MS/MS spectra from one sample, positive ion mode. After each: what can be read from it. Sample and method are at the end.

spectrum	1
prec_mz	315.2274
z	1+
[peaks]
41.038[30] C3H5+
43.016[33] C2H3O+
43.055[24] C3H7+
44.013[34]
45.033[42] C2H5O+
53.041[29]
55.053[38] C4H7+
57.034[39] C3H5O+
60.080[100]
69.070[22] C5H9+
76.038[31]
77.038[30] C6H5+
85.027[49] C4H5O2+
109.100[23] C8H13+
123.080[27] C8H11O+
153.033[28]
155.141[33] C10H19O+
161.131[55] C12H17+
184.907[34]
187.110[30] C13H15O+
239.082[27]
239.158[30]
240.082[27]
241.191[44] C18H25+ (loss of C3H6O2)
279.210[26] C21H27+ (loss of 2 H2O)
281.220[22]
298.137[24]
315.232[42] precursor
Result: Ion formula probably C21H31O2+. A better scan would help confirm this. RT 585 s. Energy setting: 20.
Structure candidates, most likely first: 17alpha-hydroxypregnenolone, CC(=O)C1(O)CCC2C3CC=C4CC(O)CCC4(C)C3CCC21C as [M+H-H2O]+: 0.17 | Alfaxalone, CC(=O)C1CCC2C3CCC4CC(O)CCC4(C)C3C(=O)CC12C as [M+H-H2O]+: 0.09 | 16-Dehydropregnenolone, CC(=O)C1=CCC2C3CC=C4CC(O)CCC4(C)C3CCC12C as [M+H]+: 0.07 | not listed: 0.67

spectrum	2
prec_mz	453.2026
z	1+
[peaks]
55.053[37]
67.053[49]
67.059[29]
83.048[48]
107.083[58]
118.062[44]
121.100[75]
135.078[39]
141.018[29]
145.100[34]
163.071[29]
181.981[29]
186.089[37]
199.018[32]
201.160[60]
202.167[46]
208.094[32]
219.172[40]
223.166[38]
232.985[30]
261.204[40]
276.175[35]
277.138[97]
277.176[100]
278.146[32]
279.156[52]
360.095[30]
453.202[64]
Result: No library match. Formula: undetermined. By mass alone: 55.053 C4H7+. RT 583 s. Energy setting: 20.

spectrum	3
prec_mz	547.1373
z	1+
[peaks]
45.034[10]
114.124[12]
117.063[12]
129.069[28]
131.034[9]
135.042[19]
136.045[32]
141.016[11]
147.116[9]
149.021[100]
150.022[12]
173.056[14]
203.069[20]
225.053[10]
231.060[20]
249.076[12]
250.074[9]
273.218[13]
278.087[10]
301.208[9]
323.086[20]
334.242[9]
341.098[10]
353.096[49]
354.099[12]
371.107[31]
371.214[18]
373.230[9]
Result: Ion formula probably C26H27O13+. A better scan would help confirm this. Much of the strong signal is not assigned to this ion. RT 584 s. Energy setting: 20.

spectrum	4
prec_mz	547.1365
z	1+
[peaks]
115.054[28] C9H7+
122.029[18]
129.067[38]
130.028[20]
130.039[20]
131.034[20] C5H7O4+
135.042[100] C8H7O2+
149.021[87] C8H5O3+
151.036[18]
161.057[20] C10H9O2+
183.059[19]
186.061[23]
189.054[32] C11H9O3+
203.068[46] C12H11O3+
221.069[21]
231.061[31] C13H11O4+
231.071[25] C6H15O9+
247.072[21] C17H11O2+
273.217[26]
323.085[23]
335.089[19] C20H15O5+
336.092[30]
353.096[91]
355.112[25] C20H19O6+
371.104[41]
371.216[29]
373.232[54]
487.219[21]
Result: Ion formula probably C26H27O13+. A better scan would help confirm this. RT 585 s. Energy setting: 20.

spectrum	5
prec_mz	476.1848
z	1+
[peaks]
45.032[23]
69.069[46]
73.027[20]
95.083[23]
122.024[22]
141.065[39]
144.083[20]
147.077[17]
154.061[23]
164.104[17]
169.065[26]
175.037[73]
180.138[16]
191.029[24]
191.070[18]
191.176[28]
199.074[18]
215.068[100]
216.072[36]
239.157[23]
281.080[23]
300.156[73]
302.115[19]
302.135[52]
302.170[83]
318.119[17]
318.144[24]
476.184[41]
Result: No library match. Formula: undetermined. Mass differences fit C6H8O6 to 300.156. By mass alone: 73.027 C3H5O2+, 69.069 C5H9+, 45.032 C2H5O+. RT 584 s. Energy setting: 20.

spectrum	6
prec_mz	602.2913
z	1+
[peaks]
55.053[6] C4H7+
71.050[9] C4H7O+
83.045[9]
84.043[5] C4H6NO+
126.054[46] C6H8NO2+
133.102[8] C10H13+
136.061[6] C4H10NO4+
138.053[68] C7H8NO2+
144.062[7]
161.134[6] C9H21S+
168.062[14]
186.074[33] C8H12NO4+
186.182[8]
187.077[4]
189.168[6] C11H25S+
204.011[6]
204.084[100]
205.086[5]
222.093[16] C12H16NOS+
250.014[7]
254.132[5]
271.045[5]
297.152[4]
347.215[5]
424.299[7]
429.211[5]
450.040[5]
450.154[5]
Result: Ion formula probably C29H48NO10S+. RT 583 s. Energy setting: 20.

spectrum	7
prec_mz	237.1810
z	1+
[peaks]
41.038[87] C3H5+
43.053[40] C3H7+
45.032[46] C2H5O+
53.038[22] C4H5+
55.017[45] C3H3O+
55.054[100] C4H7+
57.071[16] C4H9+
59.048[31] C3H7O+
67.053[36] C5H7+
69.069[68] C5H9+
71.048[24] C4H7O+
91.051[27]
95.090[16]
109.100[28] C8H13+
130.062[38]
135.078[38] C9H11O+
135.124[37]
136.074[27]
149.129[25]
160.116[28]
181.084[28]
193.129[31]
208.117[29]
213.010[7]
Result: Ion formula C15H25O2+; adduct and structure open. A better scan would help confirm this. The spectrum may be mixed. RT 585 s. Energy setting: 20.

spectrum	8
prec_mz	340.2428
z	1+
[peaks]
42.038[11]
43.018[12] C2H3O+
45.032[14] C2H5O+
46.065[8] C2H8N+
57.033[22] C3H5O+
58.065[100] C3H8N+
59.072[97]
60.071[8]
60.080[33] C3H10N+
67.053[26] C5H7+
69.069[17] C5H9+
71.048[9] C4H7O+
76.035[14]
84.044[11] C4H6NO+
85.029[33] C4H5O2+
133.063[8] C9H9O+
135.114[17]
144.099[15]
149.130[8]
150.086[10]
197.150[10]
221.091[8]
247.132[7]
250.962[7]
281.172[28] C16H25O4+ (loss of C3H9N)
293.078[12]
298.176[11]
340.243[49] precursor
Result: Ion formula probably C19H34NO4+. A better scan would help confirm this. RT 584 s. Energy setting: 20.

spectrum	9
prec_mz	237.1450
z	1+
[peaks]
41.039[44] C3H5+
43.054[35] C3H7+
45.033[100] C2H5O+
51.022[23] C4H3+
53.038[80]
54.041[37]
55.017[28]
55.053[89] C4H7+
57.069[37] C4H9+
61.041[34]
67.052[94]
72.080[61]
77.038[25] C6H5+
81.069[42]
83.047[44] C3H8NaO+
95.085[34] C7H11+
101.093[30]
109.076[36]
123.116[41] C9H15+
135.077[63] C7H12NaO+
137.132[24] C10H17+
145.100[23]
147.114[22]
176.125[33]
181.055[34]
189.051[28]
195.113[26]
233.055[24]
Result: Ion formula probably C12H22NaO3+. This spectrum alone may not be enough to confirm it. The spectrum may be mixed. RT 584 s. Energy setting: 20.

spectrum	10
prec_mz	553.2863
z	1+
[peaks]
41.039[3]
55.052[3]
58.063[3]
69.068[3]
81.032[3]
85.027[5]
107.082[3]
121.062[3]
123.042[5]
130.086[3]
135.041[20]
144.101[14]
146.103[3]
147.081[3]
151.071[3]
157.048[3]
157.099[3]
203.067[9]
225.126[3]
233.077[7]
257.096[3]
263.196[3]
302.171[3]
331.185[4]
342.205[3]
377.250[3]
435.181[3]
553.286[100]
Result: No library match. Formula: undetermined. By mass alone: 69.068 C5H9+, 58.063 C3H8N+, 55.052 C4H7+, 41.039 C3H5+. RT 585 s. Energy setting: 20.

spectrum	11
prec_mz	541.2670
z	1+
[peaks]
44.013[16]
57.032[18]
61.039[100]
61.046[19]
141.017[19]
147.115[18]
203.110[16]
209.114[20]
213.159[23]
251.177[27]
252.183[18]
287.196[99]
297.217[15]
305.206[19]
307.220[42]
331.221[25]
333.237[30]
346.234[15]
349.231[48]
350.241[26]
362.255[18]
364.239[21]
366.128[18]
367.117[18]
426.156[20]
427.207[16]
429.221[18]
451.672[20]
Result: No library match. Ranked ion formulas (unconfirmed): C21H41N4O12+ 0.15. By mass alone: 57.032 C3H5O+. RT 582 s. Energy setting: 20.

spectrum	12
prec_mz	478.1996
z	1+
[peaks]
41.039[11] C3H5+
43.017[10] C2H3O+
69.068[13] C5H9+
73.026[10]
82.072[11]
85.025[17]
109.099[12] C8H13+
112.075[14] C6H10NO+
123.043[21] C7H7O2+
129.095[10]
130.048[11] C5H8NO3+
131.047[21] C9H7O+
141.066[12]
151.984[11]
171.115[9] C13H15+
173.060[9] C11H9O2+
175.037[71] C10H7O3+
175.051[9]
179.127[10] C8H19O4+
217.045[22]
223.167[13] C14H23O2+
267.193[10] C16H27O3+
286.229[11]
302.134[21]
302.170[100]
303.176[26]
304.187[89]
478.199[29] precursor
Result: Ion formula probably C24H32NO9+. A better scan would help confirm this. RT 583 s. Energy setting: 20.

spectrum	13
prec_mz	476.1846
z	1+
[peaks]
95.009[7]
112.071[18]
112.087[7]
121.101[12] C9H13+
123.042[12] C7H7O2+
131.048[9] C9H7O+
141.067[11] C11H9+
149.061[6]
163.145[8]
164.103[23]
169.062[42] C12H9O+
173.059[12] C11H9O2+
175.036[36]
197.056[26]
198.062[8]
215.071[21] C13H11O3+
216.071[9] C5H14NO8+
228.088[8] C10H14NO5+
230.104[8] C10H16NO5+
241.071[8] C11H13O6+
263.193[7]
299.238[7]
300.156[56] C18H22NO3+
301.140[7] C18H21O4+
301.157[8]
302.134[14]
302.171[100]
476.186[32] precursor
Result: Ion formula probably C24H30NO9+. RT 582 s. Energy setting: 20.

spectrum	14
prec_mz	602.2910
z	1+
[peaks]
41.038[6] C3H5+
60.045[6] C2H6NO+
81.068[4] C6H9+
105.068[5] C8H9+
119.085[6] C9H11+
126.053[26] C6H8NO2+
127.038[8] C6H7O3+
127.056[6]
133.101[11] C10H13+
138.053[55] C7H8NO2+
139.058[9]
144.066[11] C6H10NO3+
145.100[4] C11H13+
168.064[20] C8H10NO3+
169.068[12] C9H13OS+
186.073[50] C8H12NO4+
187.077[9]
201.161[6] C15H21+
204.083[100]
205.085[18]
222.089[14] C15H12NO+
259.142[7]
283.239[16] C21H31+
285.244[4]
301.249[6] C21H33O+
370.132[6] C17H24NO6S+
414.126[5]
565.239[7]
Result: Ion formula probably C29H48NO10S+. RT 583 s. Energy setting: 20.

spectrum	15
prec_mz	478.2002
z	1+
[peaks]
43.019[11] C2H3O+
61.038[30]
69.068[8] C5H9+
81.032[9] C5H5O+
112.075[33] C6H10NO+
123.043[19] C7H7O2+
131.079[14]
139.036[10]
141.016[13] C6H5O4+
151.048[9]
151.096[8] C6H15O4+
159.044[8] C10H7O2+
169.064[9] C12H9O+
175.036[100]
177.038[10]
182.151[13] C11H20NO+
188.075[10]
221.137[10] C10H21O5+
225.161[12] C17H21+
298.220[9]
300.153[12]
301.158[17] C22H21O+
302.131[10]
302.170[32]
303.174[18] C22H23O+
304.189[68] C18H26NO3+
462.198[10]
478.203[15] precursor
Result: Ion formula probably C24H32NO9+. A better scan would help confirm this. RT 583 s. Energy setting: 20.

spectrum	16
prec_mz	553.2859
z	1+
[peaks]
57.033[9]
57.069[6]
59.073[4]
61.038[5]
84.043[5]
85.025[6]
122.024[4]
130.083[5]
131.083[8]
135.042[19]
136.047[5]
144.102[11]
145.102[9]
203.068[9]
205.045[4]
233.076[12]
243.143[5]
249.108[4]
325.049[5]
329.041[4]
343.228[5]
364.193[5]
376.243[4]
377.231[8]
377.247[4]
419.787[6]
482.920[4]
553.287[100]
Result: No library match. Formula: undetermined. By mass alone: 57.069 C4H9+, 57.033 C3H5O+. RT 585 s. Energy setting: 20.

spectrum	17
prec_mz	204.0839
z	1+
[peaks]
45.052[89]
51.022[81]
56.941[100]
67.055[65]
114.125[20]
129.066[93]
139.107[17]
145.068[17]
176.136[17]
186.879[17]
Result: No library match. Formula: undetermined. By mass alone: 67.055 C5H7+. RT 584 s. Energy setting: 20.

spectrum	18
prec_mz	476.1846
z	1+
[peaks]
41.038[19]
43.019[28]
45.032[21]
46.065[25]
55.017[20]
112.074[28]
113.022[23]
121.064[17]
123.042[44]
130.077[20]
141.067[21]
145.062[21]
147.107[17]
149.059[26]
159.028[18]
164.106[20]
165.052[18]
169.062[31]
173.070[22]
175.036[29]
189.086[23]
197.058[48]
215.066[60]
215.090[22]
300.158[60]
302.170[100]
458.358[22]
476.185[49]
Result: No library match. Ranked ion formulas (unconfirmed): C22H31NNaO9+ 0.09. Mass differences fit C6H8O6 to 300.158. By mass alone: 55.017 C3H3O+, 46.065 C2H8N+, 45.032 C2H5O+, 43.019 C2H3O+, 41.038 C3H5+. RT 585 s. Energy setting: 20.

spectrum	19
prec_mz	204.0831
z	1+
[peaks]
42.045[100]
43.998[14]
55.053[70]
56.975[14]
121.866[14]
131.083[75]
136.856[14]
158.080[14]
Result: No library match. Formula: undetermined. Mass differences fit CH2O2 to 158.080. By mass alone: 55.053 C4H7+. RT 584 s. Energy setting: 20.

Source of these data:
Source: Homo sapiens
Mass spectrometer: Bruker TIMS tof MS
Preparation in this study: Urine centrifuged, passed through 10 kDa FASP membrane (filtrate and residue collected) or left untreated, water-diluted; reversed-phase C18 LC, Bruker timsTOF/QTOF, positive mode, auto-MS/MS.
Study design: Evaluates filter aided sample preparation (FASP) as a way to isolate both protein and metabolite fractions from one urine sample. Metabolite profiles of FASP filtrate and FASP residue (concentrate) are compared with untreated raw urine by LC-MS.
Sample: material: urine; extract: untreated raw urine; chromatography: Reversed phase; Bruker Intensity Solo 1.8 C18-2 (2.1 × 100 mm 1.8 μm 90 Å); factor: Metabolite peak Area
Title: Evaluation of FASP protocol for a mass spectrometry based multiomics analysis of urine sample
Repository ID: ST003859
